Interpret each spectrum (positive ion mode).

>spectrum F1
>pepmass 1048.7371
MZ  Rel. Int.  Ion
133.0843  5  C6H13O3+
309.2770  100  C20H37O2+
310.2832  22
311.2842  5
409.3268  2
1031.6909  4
1048.7296  79  precursor
-> Best ion formula, uncertain: C52H106NO19+. It comes off at 1845 s.
Ranked candidates for C52H102O19 [M+NH4]+: 20% CCCCCCCCC=CCCCCCCCC(=O)OCCOCCOCCOCCOCCOCCOCCOCCOCCOCCOCCOCCOCCOCCOCCOCCOCCO (in silico); 80% something else

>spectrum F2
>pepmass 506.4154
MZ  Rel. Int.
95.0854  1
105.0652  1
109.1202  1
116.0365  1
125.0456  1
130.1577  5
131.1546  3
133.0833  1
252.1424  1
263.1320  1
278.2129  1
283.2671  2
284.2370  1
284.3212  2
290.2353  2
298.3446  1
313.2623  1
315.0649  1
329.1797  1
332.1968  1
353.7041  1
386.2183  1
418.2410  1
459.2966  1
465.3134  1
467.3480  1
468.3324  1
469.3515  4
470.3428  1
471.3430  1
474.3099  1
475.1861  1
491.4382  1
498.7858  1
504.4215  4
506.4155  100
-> By mass alone: 131.1546 C7H19N2+, 130.1577 C8H20N+. It comes off at 1849 s.

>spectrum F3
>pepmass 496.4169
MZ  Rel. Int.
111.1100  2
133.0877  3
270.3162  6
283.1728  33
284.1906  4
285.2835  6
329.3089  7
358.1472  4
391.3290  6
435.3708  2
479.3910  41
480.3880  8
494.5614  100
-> Likely formula C26H54O7 ([M+NH4]+, ion C26H58NO7+). It comes off at 1832 s.

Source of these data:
Sample origin: Bacteria (unidentified marine isolate)
Mass spectrometer: micrOTOF-Q II
Insecticidal activity class: C
Material: bacterial culture extract
Medium: A1 liquid medium
Extract: ethyl acetate
Method: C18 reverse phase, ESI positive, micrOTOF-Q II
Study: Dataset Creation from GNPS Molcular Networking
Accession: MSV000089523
